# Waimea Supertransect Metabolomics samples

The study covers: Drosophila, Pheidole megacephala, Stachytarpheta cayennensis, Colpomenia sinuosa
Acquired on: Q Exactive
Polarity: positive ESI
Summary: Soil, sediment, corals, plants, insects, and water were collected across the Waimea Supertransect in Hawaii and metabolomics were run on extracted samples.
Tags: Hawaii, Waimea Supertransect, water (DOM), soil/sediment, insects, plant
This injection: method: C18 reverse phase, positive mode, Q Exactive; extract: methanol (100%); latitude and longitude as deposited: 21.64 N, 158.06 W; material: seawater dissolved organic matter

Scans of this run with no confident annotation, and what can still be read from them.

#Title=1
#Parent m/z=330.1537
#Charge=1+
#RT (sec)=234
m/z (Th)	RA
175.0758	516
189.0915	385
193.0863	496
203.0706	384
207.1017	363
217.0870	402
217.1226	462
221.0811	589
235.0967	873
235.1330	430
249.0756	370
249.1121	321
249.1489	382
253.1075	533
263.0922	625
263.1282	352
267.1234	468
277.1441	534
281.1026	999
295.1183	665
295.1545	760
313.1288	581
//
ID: Likely calcium adduct ion: CaC10H27N4O4Na+. Estimated probability 0.58.

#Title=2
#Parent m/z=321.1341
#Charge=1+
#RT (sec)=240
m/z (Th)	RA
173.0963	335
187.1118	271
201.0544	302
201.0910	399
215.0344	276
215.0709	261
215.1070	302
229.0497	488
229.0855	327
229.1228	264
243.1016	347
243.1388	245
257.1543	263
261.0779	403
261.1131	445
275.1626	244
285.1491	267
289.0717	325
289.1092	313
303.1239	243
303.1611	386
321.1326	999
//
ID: Tentative composition C17H21O6+. Estimated probability 0.86.
Fragment ions: m/z 173.0963 C12H13O+ | m/z 187.1118 C13H15O+ | m/z 201.0544 C12H9O3+ | m/z 201.0910 C13H13O2+ | m/z 215.0709 C13H11O3+ | m/z 215.1070 C14H15O2+ | m/z 229.0855 C14H13O3+ | m/z 229.1228 C15H17O2+ | m/z 243.1016 C15H15O3+ | m/z 243.1388 C16H19O2+ | m/z 261.0779 C14H13O5+ | m/z 261.1131 C15H17O4+ | m/z 289.1092 C16H17O5+ | m/z 303.1239 C17H19O5+ | m/z 321.1326 C17H21O6+ (precursor)

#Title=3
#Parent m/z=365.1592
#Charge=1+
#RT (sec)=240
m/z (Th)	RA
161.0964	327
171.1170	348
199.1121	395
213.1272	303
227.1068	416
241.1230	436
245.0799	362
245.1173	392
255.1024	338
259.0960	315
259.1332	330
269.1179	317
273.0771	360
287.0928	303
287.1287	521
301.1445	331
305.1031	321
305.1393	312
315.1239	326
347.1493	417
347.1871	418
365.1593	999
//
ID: Likely formula C19H24O7 ([M+H]+, ion C19H25O7+). Estimated probability 0.80.
Fragment ions: m/z 161.0964 C11H13O+ | m/z 171.1170 C13H15+ | m/z 199.1121 C14H15O+ | m/z 213.1272 C15H17O+ | m/z 227.1068 C15H15O2+ | m/z 241.1230 C16H17O2+ | m/z 245.1173 C15H17O3+ | m/z 255.1024 C16H15O3+ | m/z 259.0960 C15H15O4+ | m/z 259.1332 C16H19O3+ | m/z 269.1179 C17H17O3+ | m/z 287.0928 C16H15O5+ | m/z 287.1287 C17H19O4+ | m/z 301.1445 C18H21O4+ | m/z 305.1031 C16H17O6+ | m/z 305.1393 C17H21O5+ | m/z 315.1239 C18H19O5+ | m/z 347.1493 C19H23O6+ | m/z 365.1593 C19H25O7+ (precursor)

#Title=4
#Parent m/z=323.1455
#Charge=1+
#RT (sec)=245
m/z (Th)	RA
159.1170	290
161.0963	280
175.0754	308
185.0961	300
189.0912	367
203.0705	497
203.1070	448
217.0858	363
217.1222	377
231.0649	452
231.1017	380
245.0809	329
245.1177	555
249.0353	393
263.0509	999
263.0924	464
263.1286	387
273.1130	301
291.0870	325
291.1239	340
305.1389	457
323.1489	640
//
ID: Tentative composition C15H24NaO6+. Another ion of the same compound would help confirm this. Estimated probability 0.65.
Fragment ions: m/z 159.1170 C12H15+ | m/z 161.0963 C11H13O+ | m/z 175.0754 C11H11O2+ | m/z 185.0961 C13H13O+ | m/z 189.0912 C12H13O2+ | m/z 203.0705 C12H11O3+ | m/z 203.1070 C13H15O2+ | m/z 291.1239 C14H20NaO5+ | m/z 305.1389 C15H22NaO5+ | m/z 323.1489 C15H24NaO6+ (precursor)

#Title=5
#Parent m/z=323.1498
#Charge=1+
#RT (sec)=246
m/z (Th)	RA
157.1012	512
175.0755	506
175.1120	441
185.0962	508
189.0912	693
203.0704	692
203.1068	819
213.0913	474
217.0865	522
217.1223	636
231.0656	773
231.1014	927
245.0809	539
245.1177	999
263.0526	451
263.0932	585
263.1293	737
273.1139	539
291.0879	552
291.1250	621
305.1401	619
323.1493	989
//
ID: Likely formula C17H22O6 ([M+H]+, ion C17H23O6+). Estimated probability 0.86.
Fragment ions: m/z 157.1012 C12H13+ | m/z 175.0755 C11H11O2+ | m/z 175.1120 C12H15O+ | m/z 185.0962 C13H13O+ | m/z 189.0912 C12H13O2+ | m/z 203.0704 C12H11O3+ | m/z 203.1068 C13H15O2+ | m/z 213.0913 C14H13O2+ | m/z 217.0865 C13H13O3+ | m/z 217.1223 C14H17O2+ | m/z 231.1014 C14H15O3+ | m/z 245.0809 C14H13O4+ | m/z 245.1177 C15H17O3+ | m/z 263.0932 C14H15O5+ | m/z 263.1293 C15H19O4+ | m/z 273.1139 C16H17O4+ | m/z 291.1250 C16H19O5+ | m/z 305.1401 C17H21O5+ | m/z 323.1493 C17H23O6+ (precursor)

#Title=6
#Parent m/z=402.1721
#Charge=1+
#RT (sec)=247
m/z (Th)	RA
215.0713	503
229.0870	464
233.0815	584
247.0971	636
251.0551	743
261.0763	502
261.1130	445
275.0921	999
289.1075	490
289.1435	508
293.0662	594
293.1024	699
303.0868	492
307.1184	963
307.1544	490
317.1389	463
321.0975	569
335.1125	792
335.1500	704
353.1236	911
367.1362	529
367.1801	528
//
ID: Reads as metal adduct ion. Estimated probability 0.56.

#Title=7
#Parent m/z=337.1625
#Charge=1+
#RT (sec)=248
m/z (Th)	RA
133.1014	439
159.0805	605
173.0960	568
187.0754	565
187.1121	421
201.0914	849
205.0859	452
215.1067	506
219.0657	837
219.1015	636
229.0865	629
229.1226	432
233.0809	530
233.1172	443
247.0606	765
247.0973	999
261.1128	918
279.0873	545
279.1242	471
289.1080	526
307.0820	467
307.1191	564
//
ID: Tentative composition C18H25O6+. This scan alone may not settle the call. Estimated probability 0.81.
Fragment ions: m/z 133.1014 C10H13+ | m/z 159.0805 C11H11O+ | m/z 173.0960 C12H13O+ | m/z 187.0754 C12H11O2+ | m/z 187.1121 C13H15O+ | m/z 201.0914 C13H13O2+ | m/z 205.0859 C12H13O3+ | m/z 215.1067 C14H15O2+ | m/z 219.0657 C12H11O4+ | m/z 219.1015 C13H15O3+ | m/z 229.1226 C15H17O2+ | m/z 233.0809 C13H13O4+ | m/z 233.1172 C14H17O3+ | m/z 247.0973 C14H15O4+ | m/z 261.1128 C15H17O4+ | m/z 279.0873 C14H15O6+ | m/z 279.1242 C15H19O5+ | m/z 289.1080 C16H17O5+ | m/z 307.1191 C16H19O6+
Ranked candidates for C18H24O6 [M+H]+: CCCC1C2=C(CCC3=C(CC1CC)C(=O)OC3O)C(O)OC2=O (0.15) | CC(O)C1OC(=O)CC2C3(C)CCCC4(C)C(=O)OC(C43)C3OC132 (in silico) (0.09) | CC1C2OC(=O)C3C(=O)C(C)(O)OC2C2CCCCC2C1(C)C3=O (0.05) | COC1OC(=O)C=C2C3(C)CCCC(C)(C(C)=O)C3C(O)C3OC213 (0.03) | something else (0.68)

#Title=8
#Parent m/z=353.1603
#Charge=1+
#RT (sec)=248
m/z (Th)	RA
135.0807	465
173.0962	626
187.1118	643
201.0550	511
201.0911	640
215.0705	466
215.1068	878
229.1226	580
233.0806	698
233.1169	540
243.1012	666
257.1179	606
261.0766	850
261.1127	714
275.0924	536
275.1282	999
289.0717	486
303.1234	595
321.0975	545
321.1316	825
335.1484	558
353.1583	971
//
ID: Likely formula C18H24O7 ([M+H]+, ion C18H25O7+). Estimated probability 0.86.
Fragment ions: m/z 135.0807 C9H11O+ | m/z 173.0962 C12H13O+ | m/z 187.1118 C13H15O+ | m/z 201.0911 C13H13O2+ | m/z 215.1068 C14H15O2+ | m/z 229.1226 C15H17O2+ | m/z 233.0806 C13H13O4+ | m/z 233.1169 C14H17O3+ | m/z 243.1012 C15H15O3+ | m/z 257.1179 C16H17O3+ | m/z 261.1127 C15H17O4+ | m/z 275.0924 C15H15O5+ | m/z 275.1282 C16H19O4+ | m/z 303.1234 C17H19O5+ | m/z 335.1484 C18H23O6+ | m/z 353.1583 C18H25O7+ (precursor)

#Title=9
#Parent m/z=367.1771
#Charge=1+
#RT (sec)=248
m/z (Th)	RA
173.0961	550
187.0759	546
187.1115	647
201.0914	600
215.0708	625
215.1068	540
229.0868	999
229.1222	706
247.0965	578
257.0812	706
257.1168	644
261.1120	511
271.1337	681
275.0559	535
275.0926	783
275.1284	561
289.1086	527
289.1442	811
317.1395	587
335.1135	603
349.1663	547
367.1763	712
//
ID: Likely formula C19H26O7 ([M+H]+, ion C19H27O7+). Estimated probability 0.87.
Fragment ions: m/z 173.0961 C12H13O+ | m/z 187.0759 C12H11O2+ | m/z 187.1115 C13H15O+ | m/z 201.0914 C13H13O2+ | m/z 215.1068 C14H15O2+ | m/z 229.1222 C15H17O2+ | m/z 247.0965 C14H15O4+ | m/z 257.1168 C16H17O3+ | m/z 261.1120 C15H17O4+ | m/z 271.1337 C17H19O3+ | m/z 275.1284 C16H19O4+ | m/z 289.1086 C16H17O5+ | m/z 289.1442 C17H21O4+ | m/z 317.1395 C18H21O5+ | m/z 349.1663 C19H25O6+ | m/z 367.1763 C19H27O7+ (precursor)

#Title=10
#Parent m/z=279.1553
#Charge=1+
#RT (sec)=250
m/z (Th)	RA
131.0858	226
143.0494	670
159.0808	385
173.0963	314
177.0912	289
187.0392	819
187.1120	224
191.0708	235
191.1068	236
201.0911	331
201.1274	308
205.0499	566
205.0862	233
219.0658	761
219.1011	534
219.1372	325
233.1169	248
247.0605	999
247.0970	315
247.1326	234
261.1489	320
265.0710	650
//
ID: No confident formula. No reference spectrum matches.

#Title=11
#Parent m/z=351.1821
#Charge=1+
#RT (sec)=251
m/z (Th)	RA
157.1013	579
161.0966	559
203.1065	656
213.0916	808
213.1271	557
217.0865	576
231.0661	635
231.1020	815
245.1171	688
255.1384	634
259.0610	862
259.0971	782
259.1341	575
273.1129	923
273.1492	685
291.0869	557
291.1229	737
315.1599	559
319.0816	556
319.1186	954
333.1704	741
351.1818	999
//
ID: Ion formula C19H27O6+; adduct and structure open. Estimated probability 0.97.
Fragment ions: m/z 157.1013 C12H13+ | m/z 161.0966 C11H13O+ | m/z 203.1065 C13H15O2+ | m/z 213.1271 C15H17O+ | m/z 217.0865 C13H13O3+ | m/z 231.1020 C14H15O3+ | m/z 245.1171 C15H17O3+ | m/z 255.1384 C17H19O2+ | m/z 259.1341 C16H19O3+ | m/z 273.1129 C16H17O4+ | m/z 273.1492 C17H21O3+ | m/z 291.1229 C16H19O5+ | m/z 315.1599 C19H23O4+ | m/z 333.1704 C19H25O5+ | m/z 351.1818 C19H27O6+ (precursor)

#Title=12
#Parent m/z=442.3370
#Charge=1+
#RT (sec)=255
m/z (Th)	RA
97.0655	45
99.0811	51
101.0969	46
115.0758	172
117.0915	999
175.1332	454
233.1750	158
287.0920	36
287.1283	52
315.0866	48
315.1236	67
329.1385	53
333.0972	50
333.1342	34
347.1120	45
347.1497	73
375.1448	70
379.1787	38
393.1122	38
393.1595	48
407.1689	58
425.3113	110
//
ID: [M+NH4]+ of C21H44O8; best candidate, uncertain: PPG (7), CC(O)COC(C)COC(C)COC(C)COC(C)COC(C)COC(C)CO. Likely class: Organooxygen compounds. Estimated probability 0.64.
Fragment ions: m/z 97.0655 C6H9O+ | m/z 99.0811 C6H11O+ | m/z 101.0969 C6H13O+ | m/z 115.0758 C6H11O2+ | m/z 117.0915 C6H13O2+ | m/z 175.1332 C9H19O3+ | m/z 233.1750 C12H25O4+ | m/z 425.3113 C21H45O8+
Ranked candidates for C21H44O8 [M+NH4]+: PPG (7), CC(O)COC(C)COC(C)COC(C)COC(C)COC(C)COC(C)CO (0.64) | CC(O)COCC(C)OCC(C)OCC(C)OCC(C)OCC(C)OCC(C)O (0.04) | something else (0.32)

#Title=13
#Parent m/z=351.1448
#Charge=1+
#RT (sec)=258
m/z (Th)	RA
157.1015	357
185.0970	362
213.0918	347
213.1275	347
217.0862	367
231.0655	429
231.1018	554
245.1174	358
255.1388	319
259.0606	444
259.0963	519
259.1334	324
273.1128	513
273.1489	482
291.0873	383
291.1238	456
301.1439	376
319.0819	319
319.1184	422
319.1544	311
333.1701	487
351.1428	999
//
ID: Tentative composition C18H23O7+. Estimated probability 0.65.
Fragment ions: m/z 157.1015 C12H13+ | m/z 185.0970 C13H13O+ | m/z 213.0918 C14H13O2+ | m/z 213.1275 C15H17O+ | m/z 217.0862 C13H13O3+ | m/z 231.0655 C13H11O4+ | m/z 231.1018 C14H15O3+ | m/z 245.1174 C15H17O3+ | m/z 255.1388 C17H19O2+ | m/z 259.0963 C15H15O4+ | m/z 259.1334 C16H19O3+ | m/z 273.1128 C16H17O4+ | m/z 273.1489 C17H21O3+ | m/z 291.0873 C15H15O6+ | m/z 291.1238 C16H19O5+ | m/z 319.1184 C17H19O6+ | m/z 351.1428 C18H23O7+ (precursor)

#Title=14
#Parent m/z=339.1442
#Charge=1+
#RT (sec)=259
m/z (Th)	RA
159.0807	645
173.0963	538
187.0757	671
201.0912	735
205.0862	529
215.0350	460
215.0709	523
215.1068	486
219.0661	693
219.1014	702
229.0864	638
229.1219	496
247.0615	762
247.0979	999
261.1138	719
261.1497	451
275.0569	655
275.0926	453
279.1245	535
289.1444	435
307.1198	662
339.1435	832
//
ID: Likely formula C17H22O7 ([M+H]+, ion C17H23O7+). Estimated probability 0.85.
Fragment ions: m/z 159.0807 C11H11O+ | m/z 173.0963 C12H13O+ | m/z 187.0757 C12H11O2+ | m/z 201.0912 C13H13O2+ | m/z 205.0862 C12H13O3+ | m/z 215.1068 C14H15O2+ | m/z 219.0661 C12H11O4+ | m/z 219.1014 C13H15O3+ | m/z 229.0864 C14H13O3+ | m/z 229.1219 C15H17O2+ | m/z 247.0979 C14H15O4+ | m/z 261.1138 C15H17O4+ | m/z 261.1497 C16H21O3+ | m/z 275.0926 C15H15O5+ | m/z 279.1245 C15H19O5+ | m/z 307.1198 C16H19O6+ | m/z 339.1435 C17H23O7+ (precursor)

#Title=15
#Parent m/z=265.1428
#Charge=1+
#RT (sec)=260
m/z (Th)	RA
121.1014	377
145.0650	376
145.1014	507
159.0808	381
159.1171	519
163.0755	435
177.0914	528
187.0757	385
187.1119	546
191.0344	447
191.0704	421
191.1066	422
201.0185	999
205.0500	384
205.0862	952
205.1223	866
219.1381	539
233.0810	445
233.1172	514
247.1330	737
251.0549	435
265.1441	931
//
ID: Ion formula C15H21O4+; adduct and structure open. Estimated probability 1.00.
Fragment ions: m/z 121.1014 C9H13+ | m/z 145.0650 C10H9O+ | m/z 145.1014 C11H13+ | m/z 159.0808 C11H11O+ | m/z 159.1171 C12H15+ | m/z 163.0755 C10H11O2+ | m/z 177.0914 C11H13O2+ | m/z 187.0757 C12H11O2+ | m/z 187.1119 C13H15O+ | m/z 191.0704 C11H11O3+ | m/z 191.1066 C12H15O2+ | m/z 205.0862 C12H13O3+ | m/z 205.1223 C13H17O2+ | m/z 219.1381 C14H19O2+ | m/z 233.1172 C14H17O3+ | m/z 247.1330 C15H19O3+ | m/z 265.1441 C15H21O4+ (precursor)

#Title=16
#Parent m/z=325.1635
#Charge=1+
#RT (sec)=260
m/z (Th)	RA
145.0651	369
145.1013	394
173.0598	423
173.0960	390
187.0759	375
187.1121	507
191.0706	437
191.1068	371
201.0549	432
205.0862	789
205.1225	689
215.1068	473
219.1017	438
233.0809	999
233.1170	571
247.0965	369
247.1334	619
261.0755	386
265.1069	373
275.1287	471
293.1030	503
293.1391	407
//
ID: Likely formula C17H24O6 ([M+H]+, ion C17H25O6+). Estimated probability 0.81.
Fragment ions: m/z 145.0651 C10H9O+ | m/z 145.1013 C11H13+ | m/z 173.0598 C11H9O2+ | m/z 173.0960 C12H13O+ | m/z 187.1121 C13H15O+ | m/z 191.0706 C11H11O3+ | m/z 191.1068 C12H15O2+ | m/z 205.0862 C12H13O3+ | m/z 205.1225 C13H17O2+ | m/z 215.1068 C14H15O2+ | m/z 219.1017 C13H15O3+ | m/z 233.1170 C14H17O3+ | m/z 247.0965 C14H15O4+ | m/z 247.1334 C15H19O3+ | m/z 265.1069 C14H17O5+ | m/z 275.1287 C16H19O4+ | m/z 293.1391 C16H21O5+

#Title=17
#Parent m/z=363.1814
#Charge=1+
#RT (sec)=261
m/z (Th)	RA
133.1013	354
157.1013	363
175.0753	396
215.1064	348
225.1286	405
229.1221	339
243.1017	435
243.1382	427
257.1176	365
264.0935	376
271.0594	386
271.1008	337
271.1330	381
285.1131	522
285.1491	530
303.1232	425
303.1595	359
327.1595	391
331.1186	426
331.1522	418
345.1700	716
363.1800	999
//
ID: Likely formula C20H26O6 ([M+H]+, ion C20H27O6+). Estimated probability 0.83.
Fragment ions: m/z 133.1013 C10H13+ | m/z 157.1013 C12H13+ | m/z 175.0753 C11H11O2+ | m/z 215.1064 C14H15O2+ | m/z 225.1286 C16H17O+ | m/z 229.1221 C15H17O2+ | m/z 243.1017 C15H15O3+ | m/z 243.1382 C16H19O2+ | m/z 257.1176 C16H17O3+ | m/z 271.1330 C17H19O3+ | m/z 285.1131 C17H17O4+ | m/z 285.1491 C18H21O3+ | m/z 303.1232 C17H19O5+ | m/z 303.1595 C18H23O4+ | m/z 327.1595 C20H23O4+ | m/z 345.1700 C20H25O5+ | m/z 363.1800 C20H27O6+ (precursor)

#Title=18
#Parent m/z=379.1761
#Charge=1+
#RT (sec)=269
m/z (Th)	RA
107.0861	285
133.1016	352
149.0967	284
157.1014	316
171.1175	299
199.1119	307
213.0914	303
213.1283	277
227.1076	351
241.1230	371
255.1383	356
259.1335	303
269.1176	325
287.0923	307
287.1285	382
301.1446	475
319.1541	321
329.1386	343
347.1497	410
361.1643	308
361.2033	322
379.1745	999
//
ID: Likely formula C20H26O7 ([M+H]+, ion C20H27O7+). Estimated probability 0.83.
Fragment ions: m/z 107.0861 C8H11+ | m/z 133.1016 C10H13+ | m/z 149.0967 C10H13O+ | m/z 157.1014 C12H13+ | m/z 171.1175 C13H15+ | m/z 199.1119 C14H15O+ | m/z 213.0914 C14H13O2+ | m/z 213.1283 C15H17O+ | m/z 227.1076 C15H15O2+ | m/z 241.1230 C16H17O2+ | m/z 255.1383 C17H19O2+ | m/z 259.1335 C16H19O3+ | m/z 269.1176 C17H17O3+ | m/z 287.1285 C17H19O4+ | m/z 301.1446 C18H21O4+ | m/z 319.1541 C18H23O5+ | m/z 329.1386 C19H21O5+ | m/z 347.1497 C19H23O6+ | m/z 361.1643 C20H25O6+ | m/z 379.1745 C20H27O7+ (precursor)

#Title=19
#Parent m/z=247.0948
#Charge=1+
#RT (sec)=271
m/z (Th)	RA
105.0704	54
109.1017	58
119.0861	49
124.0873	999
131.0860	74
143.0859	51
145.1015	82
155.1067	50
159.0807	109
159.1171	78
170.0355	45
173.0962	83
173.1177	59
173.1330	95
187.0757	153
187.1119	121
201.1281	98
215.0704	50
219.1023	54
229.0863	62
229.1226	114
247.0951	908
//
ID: Likely formula C12H16O4 ([M+Na]+, ion C12H16NaO4+). Estimated probability 0.83.
Fragment ions: m/z 105.0704 C8H9+ | m/z 109.1017 C8H13+ | m/z 119.0861 C9H11+ | m/z 131.0860 C10H11+ | m/z 143.0859 C11H11+ | m/z 145.1015 C11H13+ | m/z 155.1067 C9H15O2+ | m/z 159.0807 C11H11O+ | m/z 173.0962 C12H13O+ | m/z 187.0757 C12H11O2+ | m/z 215.0704 C11H12NaO3+ | m/z 229.0863 C12H14NaO3+ | m/z 247.0951 C12H16NaO4+ (precursor)

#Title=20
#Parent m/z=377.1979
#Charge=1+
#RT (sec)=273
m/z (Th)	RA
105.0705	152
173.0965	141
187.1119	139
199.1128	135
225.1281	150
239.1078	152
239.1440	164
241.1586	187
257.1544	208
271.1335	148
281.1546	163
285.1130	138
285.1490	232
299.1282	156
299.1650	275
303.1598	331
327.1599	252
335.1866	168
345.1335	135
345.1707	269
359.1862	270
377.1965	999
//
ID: Tentative composition C21H29O6+. Estimated probability 0.59.
Fragment ions: m/z 105.0705 C8H9+ | m/z 173.0965 C12H13O+ | m/z 187.1119 C13H15O+ | m/z 199.1128 C14H15O+ | m/z 225.1281 C16H17O+ | m/z 239.1440 C17H19O+ | m/z 241.1586 C17H21O+ | m/z 257.1544 C17H21O2+ | m/z 271.1335 C17H19O3+ | m/z 281.1546 C19H21O2+ | m/z 285.1490 C18H21O3+ | m/z 299.1282 C18H19O4+ | m/z 299.1650 C19H23O3+ | m/z 303.1598 C18H23O4+ | m/z 327.1599 C20H23O4+ | m/z 335.1866 C19H27O5+ | m/z 345.1707 C20H25O5+ | m/z 359.1862 C21H27O5+ | m/z 377.1965 C21H29O6+ (precursor)
Ranked candidates for C21H28O6 [M+H]+: picrasin B, COC1=C(C)C2CC(=O)OC3CC4C(C)CC(O)C(=O)C4(C)C(C1=O)C32C (0.13) | COC(=O)C1(C)CCCC2(C)C3=C(C(O)=C(C(C)C)C(=O)C3=O)C(CO)C12 (0.03) | something else (0.84)

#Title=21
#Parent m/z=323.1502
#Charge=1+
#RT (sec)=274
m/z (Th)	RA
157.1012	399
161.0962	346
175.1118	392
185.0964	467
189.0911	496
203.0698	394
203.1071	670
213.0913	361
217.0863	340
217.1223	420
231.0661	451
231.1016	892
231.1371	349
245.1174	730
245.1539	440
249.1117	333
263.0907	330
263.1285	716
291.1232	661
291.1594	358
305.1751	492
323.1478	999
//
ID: Likely formula C17H22O6 ([M+H]+, ion C17H23O6+). Estimated probability 0.86.
Fragment ions: m/z 157.1012 C12H13+ | m/z 161.0962 C11H13O+ | m/z 175.1118 C12H15O+ | m/z 185.0964 C13H13O+ | m/z 189.0911 C12H13O2+ | m/z 203.0698 C12H11O3+ | m/z 203.1071 C13H15O2+ | m/z 213.0913 C14H13O2+ | m/z 217.0863 C13H13O3+ | m/z 217.1223 C14H17O2+ | m/z 231.1016 C14H15O3+ | m/z 245.1174 C15H17O3+ | m/z 245.1539 C16H21O2+ | m/z 249.1117 C14H17O4+ | m/z 263.1285 C15H19O4+ | m/z 291.1232 C16H19O5+ | m/z 323.1478 C17H23O6+ (precursor)

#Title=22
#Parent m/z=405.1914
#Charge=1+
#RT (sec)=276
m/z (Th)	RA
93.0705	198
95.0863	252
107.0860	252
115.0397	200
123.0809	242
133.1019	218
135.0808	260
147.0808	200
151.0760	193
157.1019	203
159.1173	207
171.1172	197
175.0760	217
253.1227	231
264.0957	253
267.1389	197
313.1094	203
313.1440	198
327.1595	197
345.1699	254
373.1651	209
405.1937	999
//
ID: Tentative composition C22H29O7+. Estimated probability 0.81.
Fragment ions: m/z 93.0705 C7H9+ | m/z 95.0863 C7H11+ | m/z 107.0860 C8H11+ | m/z 115.0397 C5H7O3+ | m/z 123.0809 C8H11O+ | m/z 133.1019 C10H13+ | m/z 135.0808 C9H11O+ | m/z 147.0808 C10H11O+ | m/z 151.0760 C9H11O2+ | m/z 157.1019 C12H13+ | m/z 159.1173 C12H15+ | m/z 171.1172 C13H15+ | m/z 175.0760 C11H11O2+ | m/z 253.1227 C17H17O2+ | m/z 267.1389 C18H19O2+ | m/z 313.1440 C19H21O4+ | m/z 327.1595 C20H23O4+ | m/z 345.1699 C20H25O5+ | m/z 373.1651 C21H25O6+ | m/z 405.1937 C22H29O7+ (precursor)
